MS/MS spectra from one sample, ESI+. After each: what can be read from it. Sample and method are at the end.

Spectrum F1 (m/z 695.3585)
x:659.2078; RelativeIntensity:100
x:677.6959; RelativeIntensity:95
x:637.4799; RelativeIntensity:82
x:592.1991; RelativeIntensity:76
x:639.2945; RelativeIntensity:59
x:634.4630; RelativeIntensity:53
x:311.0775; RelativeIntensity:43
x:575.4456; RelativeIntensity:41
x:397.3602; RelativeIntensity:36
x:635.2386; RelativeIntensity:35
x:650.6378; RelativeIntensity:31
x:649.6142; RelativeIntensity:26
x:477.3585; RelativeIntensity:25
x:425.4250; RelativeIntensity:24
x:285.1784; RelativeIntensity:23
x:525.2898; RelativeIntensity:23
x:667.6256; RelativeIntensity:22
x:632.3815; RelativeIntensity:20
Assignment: Best ion formula, uncertain: C35H57N2O8P2+. Another ion of the same compound would help confirm this. Some main peaks are unassigned, so the spectrum may be mixed. Retention 480 s.

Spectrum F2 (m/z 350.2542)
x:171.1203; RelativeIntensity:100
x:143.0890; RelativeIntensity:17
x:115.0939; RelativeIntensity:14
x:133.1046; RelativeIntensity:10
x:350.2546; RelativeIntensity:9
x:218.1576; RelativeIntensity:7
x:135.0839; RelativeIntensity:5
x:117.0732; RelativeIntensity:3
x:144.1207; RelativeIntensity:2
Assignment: Candidate ion formulas, none certain: C18H40NOS2+ 0.20. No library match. Retention 432 s.

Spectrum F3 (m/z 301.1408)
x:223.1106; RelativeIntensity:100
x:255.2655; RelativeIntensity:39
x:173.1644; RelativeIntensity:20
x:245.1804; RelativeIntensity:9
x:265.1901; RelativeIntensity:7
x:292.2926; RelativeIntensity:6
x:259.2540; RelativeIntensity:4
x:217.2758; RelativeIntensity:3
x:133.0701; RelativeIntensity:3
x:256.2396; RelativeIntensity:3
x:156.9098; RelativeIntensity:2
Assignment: Best ion formula, uncertain: C16H22NaO4+. Retention 405 s.

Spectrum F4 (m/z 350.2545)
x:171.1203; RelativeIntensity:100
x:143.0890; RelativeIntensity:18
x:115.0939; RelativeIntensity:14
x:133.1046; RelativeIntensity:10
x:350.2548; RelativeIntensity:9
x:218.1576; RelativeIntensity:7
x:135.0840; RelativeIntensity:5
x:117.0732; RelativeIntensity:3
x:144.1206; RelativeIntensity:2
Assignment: Candidate ion formulas, none certain: C18H40NOS2+ 0.21. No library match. Retention 457 s.

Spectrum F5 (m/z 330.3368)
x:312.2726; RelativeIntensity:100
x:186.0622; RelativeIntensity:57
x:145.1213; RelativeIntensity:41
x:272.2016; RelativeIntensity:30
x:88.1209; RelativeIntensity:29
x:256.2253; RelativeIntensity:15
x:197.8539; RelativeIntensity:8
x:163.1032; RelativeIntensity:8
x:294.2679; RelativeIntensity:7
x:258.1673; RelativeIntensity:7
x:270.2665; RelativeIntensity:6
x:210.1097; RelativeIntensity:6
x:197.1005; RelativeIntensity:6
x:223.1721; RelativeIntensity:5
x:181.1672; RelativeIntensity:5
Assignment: Best ion formula, uncertain: C20H44NO2+. Retention 506 s.

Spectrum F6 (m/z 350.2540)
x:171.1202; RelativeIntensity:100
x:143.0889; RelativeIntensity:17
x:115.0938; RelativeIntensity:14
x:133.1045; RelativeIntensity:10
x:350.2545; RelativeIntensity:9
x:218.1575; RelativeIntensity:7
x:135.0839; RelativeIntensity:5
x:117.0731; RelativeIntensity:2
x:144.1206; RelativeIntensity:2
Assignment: Candidate ion formulas, none certain: C18H40NOS2+ 0.17. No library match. Retention 383 s.

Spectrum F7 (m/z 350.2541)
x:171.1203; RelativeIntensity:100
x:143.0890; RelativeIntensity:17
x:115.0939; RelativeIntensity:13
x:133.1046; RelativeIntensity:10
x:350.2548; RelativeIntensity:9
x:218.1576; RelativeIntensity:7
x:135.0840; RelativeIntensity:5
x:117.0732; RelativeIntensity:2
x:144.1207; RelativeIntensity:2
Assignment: Candidate ion formulas, none certain: C18H40NOS2+ 0.18. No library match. Retention 393 s.

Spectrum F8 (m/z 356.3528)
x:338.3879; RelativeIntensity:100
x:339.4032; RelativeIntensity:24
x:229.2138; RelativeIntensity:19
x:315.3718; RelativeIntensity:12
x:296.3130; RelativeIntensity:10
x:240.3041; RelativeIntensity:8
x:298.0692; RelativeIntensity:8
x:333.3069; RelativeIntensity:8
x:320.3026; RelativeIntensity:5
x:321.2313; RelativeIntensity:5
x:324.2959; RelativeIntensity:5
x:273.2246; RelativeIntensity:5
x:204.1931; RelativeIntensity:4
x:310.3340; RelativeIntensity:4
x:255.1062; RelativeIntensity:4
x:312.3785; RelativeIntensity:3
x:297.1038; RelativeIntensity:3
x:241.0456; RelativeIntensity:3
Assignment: Best ion formula, uncertain: C22H46NO2+. Retention 499 s.

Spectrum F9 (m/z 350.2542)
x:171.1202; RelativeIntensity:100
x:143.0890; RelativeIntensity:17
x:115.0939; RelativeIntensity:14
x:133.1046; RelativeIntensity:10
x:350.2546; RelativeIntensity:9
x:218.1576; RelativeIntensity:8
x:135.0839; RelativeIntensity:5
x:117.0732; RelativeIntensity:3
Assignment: Candidate ion formulas, none certain: C18H40NOS2+ 0.21. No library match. Retention 406 s.

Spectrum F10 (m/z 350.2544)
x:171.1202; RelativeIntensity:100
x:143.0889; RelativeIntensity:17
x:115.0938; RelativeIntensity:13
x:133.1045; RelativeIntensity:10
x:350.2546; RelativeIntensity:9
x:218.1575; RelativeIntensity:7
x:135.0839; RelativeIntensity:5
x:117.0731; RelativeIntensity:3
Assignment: Candidate ion formulas, none certain: C18H40NOS2+ 0.17. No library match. Retention 444 s.

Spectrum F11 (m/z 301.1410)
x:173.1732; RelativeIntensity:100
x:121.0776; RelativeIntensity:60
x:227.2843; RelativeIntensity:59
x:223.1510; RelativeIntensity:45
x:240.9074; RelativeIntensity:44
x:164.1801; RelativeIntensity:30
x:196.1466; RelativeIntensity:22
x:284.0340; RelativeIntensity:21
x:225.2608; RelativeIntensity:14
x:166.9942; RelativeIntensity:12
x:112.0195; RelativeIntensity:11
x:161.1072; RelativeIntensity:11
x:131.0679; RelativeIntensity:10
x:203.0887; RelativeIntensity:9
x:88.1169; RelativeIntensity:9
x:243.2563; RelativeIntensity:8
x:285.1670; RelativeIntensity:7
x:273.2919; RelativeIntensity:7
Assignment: Ion formula C16H22NaO4+; adduct and structure open. Another ion of the same compound would help confirm this. Retention 445 s.

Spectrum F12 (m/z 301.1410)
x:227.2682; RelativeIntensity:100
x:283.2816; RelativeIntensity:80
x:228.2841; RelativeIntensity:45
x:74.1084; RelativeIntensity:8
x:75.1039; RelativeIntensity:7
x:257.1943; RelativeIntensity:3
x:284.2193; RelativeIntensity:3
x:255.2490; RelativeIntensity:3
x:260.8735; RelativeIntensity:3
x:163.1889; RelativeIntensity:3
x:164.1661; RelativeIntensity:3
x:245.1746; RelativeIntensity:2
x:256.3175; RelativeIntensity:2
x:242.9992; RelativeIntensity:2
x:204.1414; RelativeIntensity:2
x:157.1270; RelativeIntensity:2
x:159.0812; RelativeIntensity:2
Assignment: Ion formula C16H22NaO4+; adduct and structure open. Another ion of the same compound would help confirm this. Some main peaks are unassigned, so the spectrum may be mixed. Retention 498 s.

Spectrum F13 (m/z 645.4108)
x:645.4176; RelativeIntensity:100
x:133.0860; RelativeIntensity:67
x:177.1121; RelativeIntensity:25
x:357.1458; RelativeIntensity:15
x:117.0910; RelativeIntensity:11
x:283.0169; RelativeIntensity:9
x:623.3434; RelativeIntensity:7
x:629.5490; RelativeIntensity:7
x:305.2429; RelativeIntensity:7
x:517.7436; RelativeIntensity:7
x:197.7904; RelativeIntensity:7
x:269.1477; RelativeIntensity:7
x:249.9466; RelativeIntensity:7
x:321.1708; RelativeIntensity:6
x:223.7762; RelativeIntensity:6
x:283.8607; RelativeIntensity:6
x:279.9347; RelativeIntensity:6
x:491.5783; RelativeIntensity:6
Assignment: Fragments with one fitting formula: 133.0860 C6H13O3+, 117.0910 C6H13O2+. Possible markers: 133.0860 (polyethylene glycol unit). Candidate ion formulas, none certain: C36H57N2O8+ 0.20. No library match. Retention 375 s.

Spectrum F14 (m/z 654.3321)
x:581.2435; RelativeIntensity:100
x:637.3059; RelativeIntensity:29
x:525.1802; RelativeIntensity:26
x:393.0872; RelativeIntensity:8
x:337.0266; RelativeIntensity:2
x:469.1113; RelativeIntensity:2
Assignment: Best ion formula, uncertain: C33H54NO8P2+. (p = 0.58). Retention 479 s.
Annotated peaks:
  393.0872 C15H23O8P2+
  525.1802 C25H35O8P2+
  581.2435 C29H43O8P2+ loss of C4H11N
  637.3059 C33H51O8P2+ loss of NH3
Candidates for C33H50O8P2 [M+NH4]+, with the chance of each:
  33% CC(C)(C)c1ccc(OP2(=O)OCC3(CO2)COP(=O)(Oc2ccc(C(C)(C)C)cc2C(C)(C)C)OC3)c(C(C)(C)C)c1
  67% none of these

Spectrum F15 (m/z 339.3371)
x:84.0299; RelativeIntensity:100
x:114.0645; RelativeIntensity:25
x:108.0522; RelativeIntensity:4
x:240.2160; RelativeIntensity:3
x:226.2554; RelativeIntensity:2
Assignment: Ion formula C21H43N2O+; adduct and structure open. A better scan would help confirm this. Some main peaks are unassigned, so the spectrum may be mixed. Retention 398 s.

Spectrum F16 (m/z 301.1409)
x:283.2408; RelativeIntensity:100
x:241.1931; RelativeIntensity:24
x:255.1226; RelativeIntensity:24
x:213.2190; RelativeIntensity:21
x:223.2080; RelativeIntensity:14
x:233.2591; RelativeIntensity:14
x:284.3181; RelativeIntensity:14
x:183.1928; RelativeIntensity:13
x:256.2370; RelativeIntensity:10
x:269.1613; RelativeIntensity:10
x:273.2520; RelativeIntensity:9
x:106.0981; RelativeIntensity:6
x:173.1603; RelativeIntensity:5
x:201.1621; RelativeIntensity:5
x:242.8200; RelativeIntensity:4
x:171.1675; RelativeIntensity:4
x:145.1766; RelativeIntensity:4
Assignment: Ion formula C16H22NaO4+; adduct and structure open. Another ion of the same compound would help confirm this. Retention 432 s.

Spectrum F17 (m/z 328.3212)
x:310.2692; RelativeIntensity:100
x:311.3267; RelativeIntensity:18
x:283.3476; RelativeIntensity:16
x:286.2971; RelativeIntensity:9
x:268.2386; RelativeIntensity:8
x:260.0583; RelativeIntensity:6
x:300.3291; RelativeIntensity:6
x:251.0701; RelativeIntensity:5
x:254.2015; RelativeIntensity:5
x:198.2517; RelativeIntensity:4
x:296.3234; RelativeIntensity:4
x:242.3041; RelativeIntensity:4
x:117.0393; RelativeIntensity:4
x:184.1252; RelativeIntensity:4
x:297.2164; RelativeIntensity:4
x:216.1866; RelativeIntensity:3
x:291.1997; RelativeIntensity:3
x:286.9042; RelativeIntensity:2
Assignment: Best ion formula, uncertain: C20H42NO2+. Some main peaks are unassigned, so the spectrum may be mixed. Retention 449 s.

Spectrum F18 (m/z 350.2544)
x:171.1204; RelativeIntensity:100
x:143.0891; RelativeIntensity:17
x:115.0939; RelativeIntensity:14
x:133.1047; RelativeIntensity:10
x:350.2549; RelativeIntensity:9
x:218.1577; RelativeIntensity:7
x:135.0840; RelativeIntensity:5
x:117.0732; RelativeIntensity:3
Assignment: Candidate ion formulas, none certain: C18H40NOS2+ 0.20. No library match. Retention 494 s.

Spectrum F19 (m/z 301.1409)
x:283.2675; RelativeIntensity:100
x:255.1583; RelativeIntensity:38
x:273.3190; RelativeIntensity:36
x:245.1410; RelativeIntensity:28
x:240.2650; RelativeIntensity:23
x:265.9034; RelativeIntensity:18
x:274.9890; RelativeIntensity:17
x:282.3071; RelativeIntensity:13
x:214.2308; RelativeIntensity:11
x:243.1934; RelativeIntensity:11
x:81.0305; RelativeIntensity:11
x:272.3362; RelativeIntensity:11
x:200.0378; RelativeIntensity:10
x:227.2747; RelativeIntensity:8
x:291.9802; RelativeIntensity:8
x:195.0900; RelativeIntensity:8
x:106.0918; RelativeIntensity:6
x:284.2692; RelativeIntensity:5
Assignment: Ion formula C16H22NaO4+; adduct and structure open. Another ion of the same compound would help confirm this. Some main peaks are unassigned, so the spectrum may be mixed. Retention 476 s.

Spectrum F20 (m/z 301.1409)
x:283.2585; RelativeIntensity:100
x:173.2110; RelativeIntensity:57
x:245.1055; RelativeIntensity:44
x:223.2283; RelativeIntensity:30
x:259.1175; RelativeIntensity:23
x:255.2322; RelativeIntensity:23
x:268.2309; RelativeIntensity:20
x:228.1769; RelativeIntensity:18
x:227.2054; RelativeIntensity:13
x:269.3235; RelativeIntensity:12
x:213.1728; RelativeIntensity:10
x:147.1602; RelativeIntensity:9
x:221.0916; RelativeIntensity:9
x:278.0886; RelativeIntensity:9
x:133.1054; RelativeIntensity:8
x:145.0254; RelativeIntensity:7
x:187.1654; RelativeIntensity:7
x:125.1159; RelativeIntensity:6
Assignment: Ion formula C16H22NaO4+; adduct and structure open. Another ion of the same compound would help confirm this. Some main peaks are unassigned, so the spectrum may be mixed. Retention 418 s.

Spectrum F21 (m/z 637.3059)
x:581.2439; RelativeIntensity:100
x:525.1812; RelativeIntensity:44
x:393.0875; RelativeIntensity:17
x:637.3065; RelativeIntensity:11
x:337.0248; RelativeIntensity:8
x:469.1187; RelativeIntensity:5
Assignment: Best ion formula, uncertain: C33H51O8P2+. Another ion of the same compound would help confirm this. (p = 0.66). Retention 475 s.
Annotated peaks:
  337.0248 C11H15O8P2+
  393.0875 C15H23O8P2+
  469.1187 C21H27O8P2+
  525.1812 C25H35O8P2+
  581.2439 C29H43O8P2+ loss of C4H8
  637.3065 C33H51O8P2+ precursor

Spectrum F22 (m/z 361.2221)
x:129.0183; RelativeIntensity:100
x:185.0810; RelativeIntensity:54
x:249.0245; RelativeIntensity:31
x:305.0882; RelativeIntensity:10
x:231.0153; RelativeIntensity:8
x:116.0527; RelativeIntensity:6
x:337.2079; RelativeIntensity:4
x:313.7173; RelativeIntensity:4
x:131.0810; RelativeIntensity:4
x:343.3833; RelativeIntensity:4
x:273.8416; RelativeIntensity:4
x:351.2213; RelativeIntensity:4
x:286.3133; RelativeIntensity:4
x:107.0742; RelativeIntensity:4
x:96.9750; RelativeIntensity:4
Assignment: Tentatively Tributyl citrate, CCCCOC(=O)CC(O)(CC(=O)OCCCC)C(=O)OCCCC (C18H32O7, [M+H]+). A better scan would help confirm this. (p = 0.59). Retention 388 s.
Annotated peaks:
  129.0183 C5H5O4+
  185.0810 C9H13O4+
Candidates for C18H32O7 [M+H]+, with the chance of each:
  59% Tributyl citrate, CCCCOC(=O)CC(O)(CC(=O)OCCCC)C(=O)OCCCC
  4% tris(2-methylpropyl) 2-hydroxypropane-1,2,3-tricarboxylate, CC(C)COC(=O)CC(O)(CC(=O)OCC(C)C)C(=O)OCC(C)C
  37% none of these

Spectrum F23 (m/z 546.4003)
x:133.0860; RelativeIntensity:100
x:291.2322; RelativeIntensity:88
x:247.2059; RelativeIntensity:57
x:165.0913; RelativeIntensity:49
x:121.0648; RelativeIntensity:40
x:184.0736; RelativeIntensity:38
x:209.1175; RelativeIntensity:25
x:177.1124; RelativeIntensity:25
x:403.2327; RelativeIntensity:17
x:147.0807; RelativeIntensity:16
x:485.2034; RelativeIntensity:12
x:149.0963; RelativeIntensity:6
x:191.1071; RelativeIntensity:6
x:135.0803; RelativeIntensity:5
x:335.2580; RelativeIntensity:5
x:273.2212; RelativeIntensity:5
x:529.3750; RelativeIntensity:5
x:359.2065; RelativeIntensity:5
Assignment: Candidate ion formulas, none certain: C29H56NO8+ 0.88. Under C29H56NO8+: peaks explained: 529.3750 C29H53O8+, 403.2327 C20H35O8+, 359.2065 C18H31O7+, 291.2322 C19H31O2+, 273.2212 C19H29O+, 247.2059 C17H27O+, 209.1175 C12H17O3+, 191.1071 C12H15O2+, 165.0913 C10H13O2+, 149.0963 C10H13O+, 147.0807 C10H11O+, 135.0803 C9H11O+, 121.0648 C8H9O+. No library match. Retention 428 s.

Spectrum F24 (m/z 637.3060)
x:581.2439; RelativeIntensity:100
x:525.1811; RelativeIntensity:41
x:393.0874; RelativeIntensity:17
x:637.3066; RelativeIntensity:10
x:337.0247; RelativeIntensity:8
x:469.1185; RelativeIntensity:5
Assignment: Mass differences fit C4H8 to 581.2439. Candidate ion formulas, none certain: C29H49O15+ 0.90. If right, neutral C29H48O15, [M+H]+. Under C29H49O15+: main product ions: 581.2439 C25H41O15+, 525.1811 C21H33O15+, 469.1185 C17H25O15+, 393.0874 C11H21O15+, 337.0247 C7H13O15+. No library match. Retention 493 s.

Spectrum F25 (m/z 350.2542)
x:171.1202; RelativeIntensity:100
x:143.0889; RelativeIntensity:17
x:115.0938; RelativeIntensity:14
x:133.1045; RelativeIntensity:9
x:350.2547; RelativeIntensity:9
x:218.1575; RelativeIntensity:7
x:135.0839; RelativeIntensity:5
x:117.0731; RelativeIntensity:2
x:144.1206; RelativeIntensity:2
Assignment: Candidate ion formulas, none certain: C18H40NOS2+ 0.21. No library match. Retention 470 s.

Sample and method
Organism or sample type: Homo sapiens
Instrument: LTQ Orbitrap Velos
Study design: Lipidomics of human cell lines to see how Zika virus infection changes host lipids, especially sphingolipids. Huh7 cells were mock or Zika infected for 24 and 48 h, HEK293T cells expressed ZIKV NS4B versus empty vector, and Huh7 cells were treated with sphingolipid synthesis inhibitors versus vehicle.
Strain: HEK293T cell line
Material: cultured cells (lipid extract)
Method: positive ion mode lipidomics, LC-MS/MS
Genotype: empty vector control
Data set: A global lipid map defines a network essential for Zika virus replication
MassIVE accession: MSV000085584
